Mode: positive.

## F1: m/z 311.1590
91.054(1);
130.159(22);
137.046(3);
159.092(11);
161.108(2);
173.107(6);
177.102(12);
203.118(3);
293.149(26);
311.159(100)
Candidate ion formulas, none certain: C15H23N2O5+ (score 0.88, explains 88%). The first would be C15H22N2O5 as [M+H]+. If C15H23N2O5+: main product ions: 293.149 C15H21N2O4+, 203.118 C12H15N2O+, 177.102 C10H13N2O+, 173.107 C11H13N2+, 161.108 C10H13N2+, 159.092 C10H11N2+. Precursor loses H2O to 293.149. Eluted at 1.4 min.

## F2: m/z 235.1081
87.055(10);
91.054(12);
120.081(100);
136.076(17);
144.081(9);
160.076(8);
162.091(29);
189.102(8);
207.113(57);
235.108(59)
[M+H]+ of C12H14N2O3; a weak lead is CYCLO(-PHE-SER), O=C1NC(Cc2ccccc2)C(=O)NC1CO or something close to it. Likely class: Carboxylic acids and derivatives. Estimated probability 0.61. Eluted at 1.5 min.
Chance of each structure: 61% CYCLO(-PHE-SER), O=C1NC(Cc2ccccc2)C(=O)NC1CO as [M+H]+; 6% Ser-phe, NC(CO)C(=O)NC(Cc1ccccc1)C(=O)O as [M+H-H2O]+; 33% not listed
Peaks: 235.108 = precursor; 207.113 = C11H15N2O2+ (loss of CO); 189.102 = C11H13N2O+ (loss of CH2O2); 162.091 = C10H12NO+ (loss of C2H3NO2); 160.076 = C10H10NO+ (loss of C2H5NO2); 144.081 = C10H10N+ (loss of C2H5NO3); 136.076 = C8H10NO+ (loss of C4H5NO2); 120.081 = C8H10N+; 91.054 = C7H7+; 87.055 = C3H7N2O+

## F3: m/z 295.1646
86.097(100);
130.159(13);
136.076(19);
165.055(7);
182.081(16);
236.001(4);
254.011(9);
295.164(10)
[M+H]+ of C15H22N2O4; a weak lead is H-Leu-Tyr-OH, CC(C)CC(N)C(=O)NC(Cc1ccc(O)cc1)C(=O)O or something close to it. Likely class: Carboxylic acids and derivatives. Estimated probability 0.63. Eluted at 1.5 min.
Chance of each structure for C15H22N2O4 [M+H]+: 63% H-Leu-Tyr-OH, CC(C)CC(N)C(=O)NC(Cc1ccc(O)cc1)C(=O)O; 11% Ile-Tyr, CCC(C)C(N)C(=O)NC(Cc1ccc(O)cc1)C(=O)O; 26% not listed
Peaks: 295.164 = precursor; 182.081 = C9H12NO3+; 165.055 = C9H9O3+; 136.076 = C8H10NO+; 86.097 = C5H12N+

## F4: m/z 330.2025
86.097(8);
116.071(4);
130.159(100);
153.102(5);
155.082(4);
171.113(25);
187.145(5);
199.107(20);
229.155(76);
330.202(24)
[M+H]+ of C15H27N3O5; a weak lead is Thr-Pro-Ile, CCC(C)C(NC(=O)C1CCCN1C(=O)C(N)C(C)O)C(=O)O or something close to it. Estimated probability 0.50. Eluted at 1.5 min.
Chance of each structure for C15H27N3O5 [M+H]+: 30% Thr-Pro-Ile, CCC(C)C(NC(=O)C1CCCN1C(=O)C(N)C(C)O)C(=O)O; 14% Thr-Pro-Leu, CC(C)CC(NC(=O)C1CCCN1C(=O)C(N)C(C)O)C(=O)O; 56% not listed
Peaks: 330.202 = precursor; 229.155 = C11H21N2O3+; 199.107 = C9H15N2O3+; 187.145 = C9H19N2O2+; 171.113 = C8H15N2O2+; 153.102 = C8H13N2O+; 130.159 = C8H20N+; 116.071 = C5H10NO2+; 86.097 = C5H12N+

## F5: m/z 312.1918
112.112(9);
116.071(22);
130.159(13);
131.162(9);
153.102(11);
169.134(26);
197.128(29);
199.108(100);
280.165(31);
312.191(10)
C15H26N3O4+; most likely C15H25N3O4 as [M+H]+. No structure assigned. Likely class: Carboxylic acids and derivatives. Estimated probability 0.84. Eluted at 1.5 min.
Chance of each structure for C15H25N3O4 [M+H]+: 14% CC(C)CC1NC(C)N(CC(=O)N2CCCC2C(=O)O)C1=O (in silico); 3% CC=C(NC(=O)C(N)CC(C)C)C(=O)N1CCCC1C(=O)O (in silico); 83% not listed
Peaks: 312.191 = precursor; 280.165 = C14H22N3O3+ (loss of CH4O); 199.108 = C9H15N2O3+; 197.128 = C10H17N2O2+; 169.134 = C9H17N2O+; 153.102 = C8H13N2O+; 130.159 = C8H20N+; 116.071 = C5H10NO2+; 112.112 = C7H14N+

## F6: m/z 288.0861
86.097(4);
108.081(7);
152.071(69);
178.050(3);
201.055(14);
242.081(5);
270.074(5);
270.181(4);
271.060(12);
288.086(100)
Ion formula probably C15H14NO5+. Estimated probability 0.73. Eluted at 1.5 min.
Peaks: 288.086 = precursor; 271.060 = C15H11O5+ (loss of NH3); 242.081 = C14H12NO3+ (loss of CH2O2); 201.055 = C12H9O3+ (loss of C3H5NO2); 178.050 = C9H8NO3+; 152.071 = C8H10NO2+; 108.081 = C7H10N+

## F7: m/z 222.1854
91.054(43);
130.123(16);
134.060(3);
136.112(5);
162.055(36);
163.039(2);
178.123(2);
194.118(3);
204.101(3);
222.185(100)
C14H24NO+; most likely C14H24NO as [M]+. No structure assigned. Estimated probability 0.75. Eluted at 1.5 min.
Chance of each structure for C14H24NO [M]+: 19% C[N+](C)(CCCCCO)Cc1ccccc1 (in silico); 81% not listed
Peaks: 222.185 = precursor; 178.123 = C11H16NO+ (loss of C3H8); 136.112 = C9H14N+ (loss of C5H10O); 130.123 = C7H16NO+ (loss of C7H8); 91.054 = C7H7+

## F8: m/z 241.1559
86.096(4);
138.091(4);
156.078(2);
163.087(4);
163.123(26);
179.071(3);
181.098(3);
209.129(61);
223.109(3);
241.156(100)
Ion formula probably C12H21N2O3+. This scan alone may not settle the call. Estimated probability 0.58. Eluted at 1.5 min.
Peaks: 241.156 = precursor; 209.129 = C11H17N2O2+ (loss of CH4O); 163.123 = C10H15N2+ (loss of C2H6O3); 163.087 = C9H11N2O+ (loss of C3H10O2); 138.091 = C8H12NO+; 86.096 = C5H12N+

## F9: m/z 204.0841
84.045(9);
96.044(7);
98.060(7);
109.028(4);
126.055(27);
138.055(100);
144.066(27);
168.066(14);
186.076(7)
Not annotated. Eluted at 1.5 min.

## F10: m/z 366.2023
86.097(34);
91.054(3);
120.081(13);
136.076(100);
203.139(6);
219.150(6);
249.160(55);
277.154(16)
[M+H]+ of C18H27N3O5; a weak lead is Tyr-Leu-Ala, CC(C)CC(NC(=O)C(N)Cc1ccc(O)cc1)C(=O)NC(C)C(=O)O or something close to it. Estimated probability 0.52. Eluted at 1.6 min.
Chance of each structure for C18H27N3O5 [M+H]+: 8% Tyr-Leu-Ala, CC(C)CC(NC(=O)C(N)Cc1ccc(O)cc1)C(=O)NC(C)C(=O)O; 3% Tyr-Ile-Ala, CCC(C)C(NC(=O)C(N)Cc1ccc(O)cc1)C(=O)NC(C)C(=O)O; 89% not listed
Peaks: 277.154 = C15H21N2O3+ (loss of C3H7NO2); 249.160 = C14H21N2O2+; 219.150 = C13H19N2O+; 203.139 = C9H19N2O3+; 136.076 = C8H10NO+; 120.081 = C8H10N+; 86.097 = C5H12N+

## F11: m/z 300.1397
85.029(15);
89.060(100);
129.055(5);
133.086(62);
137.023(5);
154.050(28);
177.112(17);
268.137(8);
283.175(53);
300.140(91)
By mass alone: 154.050 C7H8NO3+, 89.060 C4H9O2+, 85.029 C4H5O2+. Commonly read as 89.060 (polyethylene glycol unit), though other structures fit. Eluted at 1.6 min.

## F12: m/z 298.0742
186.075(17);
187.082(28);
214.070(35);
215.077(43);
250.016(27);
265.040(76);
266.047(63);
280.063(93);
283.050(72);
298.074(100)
Ion formula probably C13H14FN2O3S+. What was isolated is the M+1 isotope of that ion. Eluted at 1.6 min.

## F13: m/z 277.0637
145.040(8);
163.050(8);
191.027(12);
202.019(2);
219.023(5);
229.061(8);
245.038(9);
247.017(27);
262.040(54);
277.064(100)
Likely metal adduct ion. Estimated probability 0.62. Eluted at 1.6 min.

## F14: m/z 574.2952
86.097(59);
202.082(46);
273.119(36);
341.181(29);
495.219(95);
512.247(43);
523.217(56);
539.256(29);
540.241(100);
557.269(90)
Ion formula C22H40N9O9+; adduct and structure open. This ion alone may not settle the call. Estimated probability 0.92. Eluted at 1.7 min.
Peaks: 557.269 = C22H37N8O9+ (loss of NH3); 539.256 = C22H35N8O8+ (loss of H2O + NH3); 512.247 = C21H34N7O8+ (loss of CH6N2O); 495.219 = C21H31N6O8+ (loss of CH9N3O); 202.082 = C7H12N3O4+; 86.097 = C5H12N+

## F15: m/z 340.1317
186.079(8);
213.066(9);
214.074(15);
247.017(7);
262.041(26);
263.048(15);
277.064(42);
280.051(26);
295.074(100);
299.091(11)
Ion formula probably C15H22N3O4S+. Estimated probability 0.51. Eluted at 1.7 min.
Peaks: 295.074 = C13H15N2O4S+ (loss of C2H7N); 280.051 = C12H12N2O4S+•; 277.064 = C13H13N2O3S+ (loss of C2H9NO); 263.048 = C12H11N2O3S+ (loss of C3H11NO); 262.041 = C12H10N2O3S+•; 214.074 = C12H10N2O2+•; 213.066 = C12H9N2O2+

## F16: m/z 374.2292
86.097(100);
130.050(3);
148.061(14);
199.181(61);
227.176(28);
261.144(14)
[M+H]+ of C17H31N3O6; a weak lead is Ile-Leu-Glu, CCC(C)C(N)C(=O)NC(CC(C)C)C(=O)NC(CCC(=O)O)C(=O)O or something close to it. Estimated probability 0.51. Eluted at 1.7 min.
Chance of each structure for C17H31N3O6 [M+H]+: 6% Ile-Ile-Glu, CCC(C)C(N)C(=O)NC(C(=O)NC(CCC(=O)O)C(=O)O)C(C)CC; 6% Leu-Leu-Glu, CC(C)CC(N)C(=O)NC(CC(C)C)C(=O)NC(CCC(=O)O)C(=O)O; 5% Ile-Leu-Glu, CCC(C)C(N)C(=O)NC(CC(C)C)C(=O)NC(CCC(=O)O)C(=O)O; 83% not listed
Peaks: 261.144 = C11H21N2O5+; 227.176 = C12H23N2O2+; 199.181 = C11H23N2O+; 148.061 = C5H10NO4+; 86.097 = C5H12N+

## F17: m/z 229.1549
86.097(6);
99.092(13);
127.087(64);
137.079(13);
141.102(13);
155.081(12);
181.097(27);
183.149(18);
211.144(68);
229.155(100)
C11H21N2O3+; most likely C11H20N2O3 as [M+H]+. No structure assigned. This scan alone may not settle the call. Estimated probability 0.92. Eluted at 1.7 min.
Chance of each structure for C11H20N2O3 [M+H]+: 8% CC(C)CC1NC(=O)C(CCCO)NC1=O (in silico); 4% 5S-hydroxynorvaline-S-Ile, CCC(C)C1NC(=O)C(CCCO)NC1=O; 88% not listed
Peaks: 229.155 = precursor; 211.144 = C11H19N2O2+ (loss of H2O); 183.149 = C10H19N2O+ (loss of CH2O2); 181.097 = C9H13N2O2+ (loss of C2H8O); 155.081 = C7H11N2O2+ (loss of C4H10O); 141.102 = C7H13N2O+ (loss of C4H8O2); 127.087 = C6H11N2O+; 99.092 = C5H11N2+; 86.097 = C5H12N+

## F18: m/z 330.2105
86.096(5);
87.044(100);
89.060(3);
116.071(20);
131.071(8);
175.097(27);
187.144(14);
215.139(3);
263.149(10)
Candidate ion formulas, none certain: C17H32NO3S+ (score 0.19, explains 46%). By mass alone: 131.071 C6H11O3+, 116.071 C5H10NO2+, 87.044 C4H7O2+, 86.096 C5H12N+. Eluted at 1.7 min.

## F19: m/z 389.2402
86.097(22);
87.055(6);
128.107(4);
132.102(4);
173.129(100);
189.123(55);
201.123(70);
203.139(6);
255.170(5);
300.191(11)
C17H33N4O6+; most likely C17H32N4O6 as [M+H]+. No structure assigned. This scan alone may not settle the call. Estimated probability 0.89. Eluted at 1.8 min.
Peaks: 300.191 = C14H26N3O4+ (loss of C3H7NO2); 255.170 = C13H23N2O3+; 203.139 = C9H19N2O3+; 201.123 = C9H17N2O3+; 189.123 = C8H17N2O3+; 173.129 = C8H17N2O2+; 132.102 = C6H14NO2+; 87.055 = C3H7N2O+; 86.097 = C5H12N+

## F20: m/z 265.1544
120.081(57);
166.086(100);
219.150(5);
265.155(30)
[M+H]+ of C14H20N2O3; a weak lead is 2-(5-aminopentanoylamino)-3-phenylpropanoic acid, NCCCCC(=O)NC(Cc1ccccc1)C(=O)O or something close to it. Likely class: Carboxylic acids and derivatives. Estimated probability 0.51. Eluted at 1.8 min.
Chance of each structure for C14H20N2O3 [M+H]+: 24% 2-(5-aminopentanoylamino)-3-phenylpropanoic acid, NCCCCC(=O)NC(Cc1ccccc1)C(=O)O; 11% 2-(4-aminopentanoylamino)-3-phenylpropanoic acid, CC(N)CCC(=O)NC(Cc1ccccc1)C(=O)O; 4% 2-[(4-amino-2-methylbutanoyl)amino]-3-phenylpropanoic acid, CC(CCN)C(=O)NC(Cc1ccccc1)C(=O)O; 61% not listed
Peaks: 265.155 = precursor; 219.150 = C13H19N2O+ (loss of CH2O2); 166.086 = C9H12NO2+ (loss of C5H9NO); 120.081 = C8H10N+

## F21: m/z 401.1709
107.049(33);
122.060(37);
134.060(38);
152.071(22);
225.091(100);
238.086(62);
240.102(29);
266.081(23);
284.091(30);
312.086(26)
Ion formula probably C21H25N2O6+. Estimated probability 0.59. Eluted at 1.8 min.
Peaks: 312.086 = C17H14NO5+ (loss of C4H11NO); 284.091 = C16H14NO4+; 266.081 = C16H12NO3+; 240.102 = C15H14NO2+; 238.086 = C15H12NO2+; 225.091 = C15H13O2+; 152.071 = C8H10NO2+; 134.060 = C8H8NO+; 122.060 = C7H8NO+; 107.049 = C7H7O+

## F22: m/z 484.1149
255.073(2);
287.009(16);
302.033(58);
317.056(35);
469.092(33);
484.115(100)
C21H23N3NaO7S+; most likely C21H23N3O7S as [M+Na]+. No structure assigned. This ion alone may not settle the call. Estimated probability 0.87. Eluted at 1.8 min.
Peaks: 484.115 = precursor; 469.092 = C20H20N3NaO7S+•

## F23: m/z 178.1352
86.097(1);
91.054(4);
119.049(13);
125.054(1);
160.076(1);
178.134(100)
Ion formula probably C10H16N3+. Eluted at 1.8 min.

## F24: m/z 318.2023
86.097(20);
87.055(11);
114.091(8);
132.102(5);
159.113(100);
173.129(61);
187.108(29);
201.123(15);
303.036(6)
C14H28N3O5+; most likely C14H27N3O5 as [M+H]+. No structure assigned. Estimated probability 0.98. Eluted at 1.8 min.
Chance of each structure for C14H27N3O5 [M+H]+: 25% Ser-Val-Leu, CC(C)CC(NC(=O)C(NC(=O)C(N)CO)C(C)C)C(=O)O; 12% Ser-Val-Ile, CCC(C)C(NC(=O)C(NC(=O)C(N)CO)C(C)C)C(=O)O; 63% not listed
Peaks: 201.123 = C9H17N2O3+; 187.108 = C8H15N2O3+; 173.129 = C8H17N2O2+; 159.113 = C7H15N2O2+; 132.102 = C6H14NO2+; 114.091 = C6H12NO+; 87.055 = C3H7N2O+; 86.097 = C5H12N+

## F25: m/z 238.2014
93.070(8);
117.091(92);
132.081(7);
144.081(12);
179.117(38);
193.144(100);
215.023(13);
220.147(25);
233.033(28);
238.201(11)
Ion formula probably C11H28NO4+. This scan alone may not settle the call. Estimated probability 0.72. Eluted at 1.8 min.
Peaks: 238.201 = precursor; 193.144 = C9H21O4+ (loss of C2H7N); 117.091 = C6H13O2+; 93.070 = C7H9+

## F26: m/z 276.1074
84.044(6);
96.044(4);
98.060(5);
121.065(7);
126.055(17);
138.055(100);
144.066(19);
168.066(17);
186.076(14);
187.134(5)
[M+H-H2O]+ of C11H19NO8, probably N-Acetylmuramic Acid, CC(=O)NC1C(O)OC(CO)C(O)C1OC(C)C(=O)O. Likely class: Organooxygen compounds. Estimated probability 0.77. Eluted at 1.8 min.
Chance of each structure: 77% N-Acetylmuramic Acid, CC(=O)NC1C(O)OC(CO)C(O)C1OC(C)C(=O)O as [M+H-H2O]+; 13% CC(O)=NC1C2OCC(O2)C(O)C1OC(C)C(=O)O as [M+H]+; 10% not listed
Peaks: 186.076 = C8H12NO4+ (loss of C3H6O3); 168.066 = C8H10NO3+; 144.066 = C6H10NO3+; 138.055 = C7H8NO2+; 126.055 = C6H8NO2+; 121.065 = C8H9O+; 98.060 = C5H8NO+; 96.044 = C5H6NO+; 84.044 = C4H6NO+

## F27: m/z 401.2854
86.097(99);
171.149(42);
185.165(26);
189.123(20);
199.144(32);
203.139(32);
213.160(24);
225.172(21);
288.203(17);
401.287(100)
[M+H]+ of C18H36N6O4; probably isoleucylleucylarginine, CCC(C)C(N)C(=O)NC(CC(C)C)C(=O)NC(CCCN=C(N)N)C(=O)O or a near isomer. Likely class: Polypeptides. Estimated probability 0.88. Eluted at 1.9 min.
Peaks: 401.287 = precursor; 288.203 = C12H26N5O3+; 225.172 = C11H21N4O+; 213.160 = C11H21N2O2+; 203.139 = C9H19N2O3+; 199.144 = C10H19N2O2+; 189.123 = C8H17N2O3+; 185.165 = C10H21N2O+; 171.149 = C9H19N2O+; 86.097 = C5H12N+

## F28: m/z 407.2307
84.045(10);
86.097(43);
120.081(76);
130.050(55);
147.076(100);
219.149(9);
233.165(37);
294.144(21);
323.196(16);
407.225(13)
[M+H]+ of C20H30N4O5; a weak lead is Phe-Leu-Gln, CC(C)CC(NC(=O)C(N)Cc1ccccc1)C(=O)NC(CCC(N)=O)C(=O)O or something close to it. Likely class: Polypeptides. Estimated probability 0.53. Eluted at 1.9 min.
Chance of each structure for C20H30N4O5 [M+H]+: 11% Phe-Leu-Gln, CC(C)CC(NC(=O)C(N)Cc1ccccc1)C(=O)NC(CCC(N)=O)C(=O)O; 89% not listed
Peaks: 407.225 = precursor; 323.196 = C17H27N2O4+ (loss of C3H4N2O); 294.144 = C14H20N3O4+; 233.165 = C14H21N2O+; 219.149 = C13H19N2O+; 147.076 = C5H11N2O3+; 130.050 = C5H8NO3+; 120.081 = C8H10N+; 86.097 = C5H12N+; 84.045 = C4H6NO+

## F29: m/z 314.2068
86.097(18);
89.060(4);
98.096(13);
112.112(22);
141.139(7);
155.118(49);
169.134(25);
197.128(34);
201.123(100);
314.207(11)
C15H28N3O4+; most likely C15H27N3O4 as [M+H]+. No structure assigned. Estimated probability 0.70. Eluted at 1.9 min.
Peaks: 314.207 = precursor; 201.123 = C9H17N2O3+; 197.128 = C10H17N2O2+; 169.134 = C9H17N2O+; 155.118 = C8H15N2O+; 141.139 = C8H17N2+; 112.112 = C7H14N+; 98.096 = C6H12N+; 86.097 = C5H12N+

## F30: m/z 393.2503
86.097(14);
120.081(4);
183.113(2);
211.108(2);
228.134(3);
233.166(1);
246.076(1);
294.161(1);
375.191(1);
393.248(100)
Ion formula probably C20H33N4O4+. Estimated probability 0.80. Eluted at 1.9 min.
Chance of each structure for C20H29N3O4 [M+NH4]+: 11% Leu-Phe-Pro, CC(C)CC(N)C(=O)NC(Cc1ccccc1)C(=O)N1CCCC1C(=O)O; 7% Ile-Phe-Pro, CCC(C)C(N)C(=O)NC(Cc1ccccc1)C(=O)N1CCCC1C(=O)O; 3% CC(=O)NC(Cc1ccccc1)C(=O)NC(CC(C)C)C(=O)NC(C)C=O; 79% not listed
Peaks: 393.248 = precursor; 294.161 = C18H20N3O+ (loss of C2H13NO3); 233.166 = C14H21N2O+; 228.134 = C10H18N3O3+; 211.108 = C10H15N2O3+; 183.113 = C9H15N2O2+; 120.081 = C8H10N+; 86.097 = C5H12N+

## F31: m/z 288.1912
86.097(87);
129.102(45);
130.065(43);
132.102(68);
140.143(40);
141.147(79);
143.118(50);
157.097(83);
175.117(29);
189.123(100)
Candidate ion formulas, none certain: C13H26N3O4+ (score 0.10, explains 74%). By mass alone: 157.097 C7H13N2O2+, 143.118 C7H15N2O+, 140.143 C9H18N+, 132.102 C6H14NO2+, 129.102 C6H13N2O+, 86.097 C5H12N+. Commonly read as 86.097 (leucine or isoleucine immonium), though other structures fit. Eluted at 1.9 min.

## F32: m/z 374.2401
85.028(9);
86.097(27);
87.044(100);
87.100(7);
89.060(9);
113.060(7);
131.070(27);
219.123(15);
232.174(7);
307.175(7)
Ion formula probably C15H36NO9+. Estimated probability 0.66. Eluted at 1.9 min.
Peaks: 307.175 = C14H27O7+ (loss of CH9NO2); 131.070 = C6H11O3+; 113.060 = C6H9O2+; 89.060 = C4H9O2+; 87.044 = C4H7O2+; 85.028 = C4H5O2+

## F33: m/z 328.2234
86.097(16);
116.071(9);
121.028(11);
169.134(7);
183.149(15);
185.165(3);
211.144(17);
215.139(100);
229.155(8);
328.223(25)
[M+H]+ of C16H29N3O4; a weak lead is Ile-Pro-Val, CCC(C)C(N)C(=O)N1CCCC1C(=O)NC(C(=O)O)C(C)C or something close to it. Estimated probability 0.51. Eluted at 2.0 min.
Chance of each structure for C16H29N3O4 [M+H]+: 14% Ile-Pro-Val, CCC(C)C(N)C(=O)N1CCCC1C(=O)NC(C(=O)O)C(C)C; 6% Leu-Pro-Val, CC(C)CC(N)C(=O)N1CCCC1C(=O)NC(C(=O)O)C(C)C; 3% Leu-Val-Pro, CC(C)CC(N)C(=O)NC(C(=O)N1CCCC1C(=O)O)C(C)C; 77% not listed
Peaks: 328.223 = precursor; 229.155 = C11H21N2O3+ (loss of C5H9NO); 215.139 = C10H19N2O3+; 211.144 = C11H19N2O2+; 183.149 = C10H19N2O+; 169.134 = C9H17N2O+; 121.028 = C7H5O2+; 116.071 = C5H10NO2+; 86.097 = C5H12N+

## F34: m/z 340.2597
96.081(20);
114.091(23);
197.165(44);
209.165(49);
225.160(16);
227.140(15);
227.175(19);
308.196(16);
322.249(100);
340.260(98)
Tentatively O=C1CCCCCNC(=O)CCCCCNC(=O)CCCCCN1 (C18H33N3O3, [M+H]+). Likely class: Lactams. Estimated probability 0.70. Eluted at 2.0 min.
Chance of each structure for C18H33N3O3 [M+H]+: 70% O=C1CCCCCNC(=O)CCCCCNC(=O)CCCCCN1; 30% not listed
Peaks: 340.260 = precursor; 322.249 = C18H32N3O2+ (loss of H2O); 227.175 = C12H23N2O2+; 227.140 = C11H19N2O3+; 225.160 = C12H21N2O2+; 209.165 = C12H21N2O+; 197.165 = C11H21N2O+; 114.091 = C6H12NO+; 96.081 = C6H10N+

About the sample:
Organism or sample type: Amycolatopsis
Acquired on: Q-Exactive
Study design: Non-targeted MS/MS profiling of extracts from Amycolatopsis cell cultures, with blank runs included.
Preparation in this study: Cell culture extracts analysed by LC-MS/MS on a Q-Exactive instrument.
Material: cell culture extract
Method: Q-Exactive LC-MS/MS
Dataset: Amycolatopsis Extracts
Tags: Amycolatopsis, LC-MS/MS, extracts
